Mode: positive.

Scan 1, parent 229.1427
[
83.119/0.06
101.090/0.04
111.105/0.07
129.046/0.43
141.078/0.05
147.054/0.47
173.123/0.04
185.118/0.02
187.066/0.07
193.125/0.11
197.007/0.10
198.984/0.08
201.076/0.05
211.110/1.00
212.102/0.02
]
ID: The ion is C12H21O4+. This scan alone may not settle the call. Some main peaks are unassigned, so the spectrum may be mixed. It comes off at 13.6 min.

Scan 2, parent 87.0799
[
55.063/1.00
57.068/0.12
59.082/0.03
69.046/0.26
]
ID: The ion is C5H11O+. This scan alone may not settle the call. Some main peaks are unassigned, so the spectrum may be mixed. It comes off at 13.6 min.

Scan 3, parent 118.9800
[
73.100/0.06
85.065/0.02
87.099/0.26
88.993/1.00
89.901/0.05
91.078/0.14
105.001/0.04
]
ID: Likely inorganic or metal-containing ion. This scan alone may not settle the call. It comes off at 13.6 min.

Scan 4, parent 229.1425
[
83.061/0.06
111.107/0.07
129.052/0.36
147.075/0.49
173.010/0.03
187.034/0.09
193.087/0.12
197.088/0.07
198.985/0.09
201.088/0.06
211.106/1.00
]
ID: Tentative composition C12H21O4+. This scan alone may not settle the call. Some main peaks are unassigned, so the spectrum may be mixed. It comes off at 13.6 min.

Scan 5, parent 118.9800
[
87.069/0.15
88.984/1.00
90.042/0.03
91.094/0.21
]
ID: Likely inorganic or metal-containing ion. It comes off at 13.7 min.

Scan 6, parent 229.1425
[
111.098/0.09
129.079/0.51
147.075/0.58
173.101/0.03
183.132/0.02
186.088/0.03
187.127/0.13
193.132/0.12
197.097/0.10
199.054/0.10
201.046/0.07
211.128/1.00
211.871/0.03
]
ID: Tentative composition C12H21O4+. This scan alone may not settle the call. Some main peaks are unassigned, so the spectrum may be mixed. It comes off at 13.7 min.

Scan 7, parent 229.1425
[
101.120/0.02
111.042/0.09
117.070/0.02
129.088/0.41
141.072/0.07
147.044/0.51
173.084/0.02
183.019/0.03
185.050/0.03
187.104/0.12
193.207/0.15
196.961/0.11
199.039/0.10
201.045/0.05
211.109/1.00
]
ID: Tentative composition C12H21O4+. This scan alone may not settle the call. Some main peaks are unassigned, so the spectrum may be mixed. It comes off at 13.7 min.

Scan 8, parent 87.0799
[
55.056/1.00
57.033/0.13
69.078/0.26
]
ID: C5H11O+; most likely C5H10O as [M+H]+. No structure assigned. This scan alone may not settle the call. It comes off at 13.7 min.
Peak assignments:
55.056: C4H7+ (loss of CH4O)
57.033: C3H5O+ (loss of C2H6)
Structure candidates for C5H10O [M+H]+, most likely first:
Isovaleraldehyde, CC(C)CC=O 28%
3-Pentanone, CCC(=O)CC 4%
2-methylbutanal, CCC(C)C=O 3%
none of these 65%

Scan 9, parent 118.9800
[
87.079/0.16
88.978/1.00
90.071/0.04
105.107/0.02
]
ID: Likely inorganic or metal-containing ion. This scan alone may not settle the call. It comes off at 13.7 min.

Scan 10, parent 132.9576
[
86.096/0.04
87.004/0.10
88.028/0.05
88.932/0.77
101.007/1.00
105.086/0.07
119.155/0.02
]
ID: Likely inorganic or metal-containing ion. This scan alone may not settle the call. It comes off at 13.7 min.

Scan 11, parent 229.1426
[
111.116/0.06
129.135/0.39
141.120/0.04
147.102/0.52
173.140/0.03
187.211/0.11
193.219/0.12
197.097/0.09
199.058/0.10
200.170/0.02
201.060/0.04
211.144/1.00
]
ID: Tentative composition C12H21O4+. This scan alone may not settle the call. Some main peaks are unassigned, so the spectrum may be mixed. It comes off at 13.7 min.

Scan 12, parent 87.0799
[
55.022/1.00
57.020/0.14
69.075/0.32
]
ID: Tentative composition C5H11O+. Some main peaks are unassigned, so the spectrum may be mixed. It comes off at 13.7 min.

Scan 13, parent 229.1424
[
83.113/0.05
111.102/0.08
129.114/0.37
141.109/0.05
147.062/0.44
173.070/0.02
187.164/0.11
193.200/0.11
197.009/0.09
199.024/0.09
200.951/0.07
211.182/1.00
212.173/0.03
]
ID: Tentative composition C12H21O4+. This scan alone may not settle the call. Some main peaks are unassigned, so the spectrum may be mixed. It comes off at 13.7 min.

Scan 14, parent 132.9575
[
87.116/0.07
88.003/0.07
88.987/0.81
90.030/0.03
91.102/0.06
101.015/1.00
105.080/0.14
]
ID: Likely inorganic or metal-containing ion. This scan alone may not settle the call. It comes off at 13.7 min.

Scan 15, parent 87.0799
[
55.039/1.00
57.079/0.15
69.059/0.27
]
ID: Tentative composition C5H11O+. Some main peaks are unassigned, so the spectrum may be mixed. It comes off at 13.7 min.

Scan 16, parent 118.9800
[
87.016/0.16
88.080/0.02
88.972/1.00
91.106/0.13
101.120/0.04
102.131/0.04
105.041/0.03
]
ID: Likely inorganic or metal-containing ion. This scan alone may not settle the call. It comes off at 13.7 min.

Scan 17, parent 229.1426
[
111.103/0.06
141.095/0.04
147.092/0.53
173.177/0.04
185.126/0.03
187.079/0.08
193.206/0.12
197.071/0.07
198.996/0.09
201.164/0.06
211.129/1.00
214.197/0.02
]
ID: Tentative composition C12H21O4+. This scan alone may not settle the call. It comes off at 13.7 min.

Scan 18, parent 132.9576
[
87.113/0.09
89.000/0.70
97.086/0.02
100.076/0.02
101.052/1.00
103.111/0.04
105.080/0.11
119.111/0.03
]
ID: Likely inorganic or metal-containing ion. This scan alone may not settle the call. It comes off at 13.7 min.

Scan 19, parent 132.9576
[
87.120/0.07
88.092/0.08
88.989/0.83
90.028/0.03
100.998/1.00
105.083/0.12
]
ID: Likely inorganic or metal-containing ion. This scan alone may not settle the call. It comes off at 13.7 min.

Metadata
Organism or sample type: Homo sapiens
Mass spectrometer: LTQ Orbitrap Velos (Thermo Scientific)
This injection: material: maternal plasma
Dataset: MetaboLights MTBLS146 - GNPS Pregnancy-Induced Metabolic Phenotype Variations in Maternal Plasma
